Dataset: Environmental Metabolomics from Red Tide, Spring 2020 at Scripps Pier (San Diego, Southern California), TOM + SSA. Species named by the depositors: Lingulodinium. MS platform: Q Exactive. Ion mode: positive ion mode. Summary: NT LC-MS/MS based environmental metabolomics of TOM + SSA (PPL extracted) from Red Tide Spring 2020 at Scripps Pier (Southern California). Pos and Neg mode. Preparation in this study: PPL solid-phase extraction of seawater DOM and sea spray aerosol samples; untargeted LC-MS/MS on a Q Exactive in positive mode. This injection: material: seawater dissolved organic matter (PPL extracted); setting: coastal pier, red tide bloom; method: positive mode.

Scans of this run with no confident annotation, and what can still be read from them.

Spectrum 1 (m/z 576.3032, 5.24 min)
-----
374.171 / 6 (C19H24N3O5+)
340.186 / 5 (C16H26N3O5+)
300.191 / 74 (C14H26N3O4+)
300.121 / 4
282.108 / 5 (C12H16N3O5+)
277.118 / 31 (C14H17N2O4+)
249.123 / 16 (C13H17N2O3+)
217.097 / 42 (C12H13N2O2+)
211.144 / 64 (C11H19N2O2+)
203.139 / 22 (C9H19N2O3+)
183.149 / 100 (C10H19N2O+)
146.117 / 4 (C7H16NO2+)
120.081 / 25
116.071 / 6 (C5H10NO2+)
102.055 / 6 (C4H8NO2+)
86.097 / 36 (C5H12N+)
84.045 / 4 (C4H6NO+)
-----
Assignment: C28H42N5O8+; most likely C28H41N5O8 as [M+H]+. No structure assigned. Likely class: Polypeptides. Confidence 0.82.

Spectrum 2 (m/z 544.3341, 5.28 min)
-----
399.223 / 18 (C18H31N4O6+)
371.229 / 12 (C17H31N4O5+)
328.186 / 65 (C15H26N3O5+)
300.155 / 26 (C13H22N3O5+)
229.154 / 15 (C11H21N2O3+)
229.118 / 18 (C10H17N2O4+)
217.154 / 14 (C10H21N2O3+)
215.139 / 15 (C10H19N2O3+)
201.123 / 13 (C9H17N2O3+)
201.087 / 60 (C8H13N2O4+)
199.144 / 87 (C10H19N2O2+)
173.092 / 69 (C7H13N2O3+)
171.149 / 100 (C9H19N2O+)
169.097 / 15 (C8H13N2O2+)
146.118 / 83 (C7H16NO2+)
129.102 / 13 (C6H13N2O+)
120.081 / 16
116.071 / 34 (C5H10NO2+)
102.055 / 24 (C4H8NO2+)
86.097 / 99 (C5H12N+)
84.081 / 12 (C5H10N+)
84.045 / 16 (C4H6NO+)
-----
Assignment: C25H46N5O8+; most likely C25H45N5O8 as [M+H]+. No structure assigned. A better scan would help confirm this. Confidence 0.86.

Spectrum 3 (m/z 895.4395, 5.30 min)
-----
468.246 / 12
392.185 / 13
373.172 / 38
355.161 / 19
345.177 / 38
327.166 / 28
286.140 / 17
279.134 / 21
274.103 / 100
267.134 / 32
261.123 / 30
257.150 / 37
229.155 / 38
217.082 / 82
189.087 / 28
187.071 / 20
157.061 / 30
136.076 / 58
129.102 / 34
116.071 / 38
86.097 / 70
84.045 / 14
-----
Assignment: Low-mass fragments fit 157.061 C6H9N2O3+, 136.076 C8H10NO+, 129.102 C6H13N2O+, 116.071 C5H10NO2+, 86.097 C5H12N+, 84.045 C4H6NO+. Commonly read as 136.076 (tyrosine immonium), 86.097 (leucine or isoleucine immonium), though other structures fit. Formula: undetermined. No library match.

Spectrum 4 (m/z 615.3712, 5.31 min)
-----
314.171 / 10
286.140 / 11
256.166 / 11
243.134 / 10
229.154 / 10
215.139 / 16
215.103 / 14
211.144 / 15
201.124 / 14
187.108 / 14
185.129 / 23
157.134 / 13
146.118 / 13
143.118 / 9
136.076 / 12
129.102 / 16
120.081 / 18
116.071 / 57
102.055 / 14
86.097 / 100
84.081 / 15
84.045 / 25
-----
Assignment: Low-mass fragments fit 157.134 C8H17N2O+, 146.118 C7H16NO2+, 143.118 C7H15N2O+, 136.076 C8H10NO+, 129.102 C6H13N2O+, 116.071 C5H10NO2+, 102.055 C4H8NO2+, 86.097 C5H12N+, 84.081 C5H10N+, 84.045 C4H6NO+. Commonly read as 86.097 (leucine or isoleucine immonium), 84.045 (glutamate or glutamine fragment), though other structures fit. Ranked ion formulas (unconfirmed): C28H51N6O9+, score 0.33. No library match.

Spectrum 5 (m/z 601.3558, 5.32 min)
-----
368.182 / 7 (C17H26N3O6+)
265.118 / 8 (C13H17N2O4+)
215.139 / 10 (C10H19N2O3+)
214.155 / 8 (C10H20N3O2+)
201.123 / 10 (C9H17N2O3+)
197.128 / 12 (C10H17N2O2+)
196.145 / 8 (C10H18N3O+)
187.108 / 7 (C8H15N2O3+)
169.097 / 11 (C8H13N2O2+)
157.133 / 7 (C8H17N2O+)
146.118 / 14 (C7H16NO2+)
143.118 / 6 (C7H15N2O+)
136.076 / 15 (C8H10NO+)
129.102 / 16 (C6H13N2O+)
120.081 / 20
116.071 / 47 (C5H10NO2+)
110.072 / 10 (C5H8N3+)
102.055 / 13 (C4H8NO2+)
101.071 / 9 (C4H9N2O+)
86.097 / 100 (C5H12N+)
84.081 / 15 (C5H10N+)
84.045 / 27 (C4H6NO+)
-----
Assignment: C27H49N6O9+; most likely C27H48N6O9 as [M+H]+. No structure assigned. A better scan would help confirm this. Confidence 0.84.

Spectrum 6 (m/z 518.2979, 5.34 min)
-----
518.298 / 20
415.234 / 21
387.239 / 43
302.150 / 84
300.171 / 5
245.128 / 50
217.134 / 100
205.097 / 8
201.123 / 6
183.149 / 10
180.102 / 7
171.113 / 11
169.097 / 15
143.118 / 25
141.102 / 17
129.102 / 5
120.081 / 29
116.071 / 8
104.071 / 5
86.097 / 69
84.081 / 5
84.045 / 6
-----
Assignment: Low-mass fragments fit 171.113 C8H15N2O2+, 169.097 C8H13N2O2+, 143.118 C7H15N2O+, 141.102 C7H13N2O+, 116.071 C5H10NO2+, 104.071 C4H10NO2+, 86.097 C5H12N+, 84.081 C5H10N+, 84.045 C4H6NO+. Commonly read as 86.097 (leucine or isoleucine immonium), though other structures fit. Formula: undetermined. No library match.

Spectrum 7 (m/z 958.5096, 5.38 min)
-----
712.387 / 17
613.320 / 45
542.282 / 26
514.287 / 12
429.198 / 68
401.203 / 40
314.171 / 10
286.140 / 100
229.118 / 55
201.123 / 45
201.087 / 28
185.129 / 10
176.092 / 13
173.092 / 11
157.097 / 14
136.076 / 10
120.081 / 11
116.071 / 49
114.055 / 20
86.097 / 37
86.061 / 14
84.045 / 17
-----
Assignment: Low-mass fragments fit 173.092 C7H13N2O3+, 157.097 C7H13N2O2+, 136.076 C8H10NO+, 116.071 C5H10NO2+, 114.055 C5H8NO2+, 86.097 C5H12N+, 86.061 C4H8NO+. Commonly read as 86.097 (leucine or isoleucine immonium), though other structures fit. Formula: undetermined. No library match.

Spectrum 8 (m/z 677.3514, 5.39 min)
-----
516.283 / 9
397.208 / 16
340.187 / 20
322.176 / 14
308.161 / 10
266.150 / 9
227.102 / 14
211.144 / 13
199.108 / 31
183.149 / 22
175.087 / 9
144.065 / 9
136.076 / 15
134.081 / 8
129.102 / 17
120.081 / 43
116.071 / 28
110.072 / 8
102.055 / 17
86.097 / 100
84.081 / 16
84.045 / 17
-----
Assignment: Low-mass fragments fit 144.065 C6H10NO3+, 136.076 C8H10NO+, 134.081 C5H12NO3+, 129.102 C6H13N2O+, 116.071 C5H10NO2+, 110.072 C5H8N3+, 102.055 C4H8NO2+, 86.097 C5H12N+, 84.081 C5H10N+, 84.045 C4H6NO+. Commonly read as 136.076 (tyrosine immonium), 86.097 (leucine or isoleucine immonium), 84.081 (lysine or pipecolate immonium), though other structures fit. Formula: undetermined. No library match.
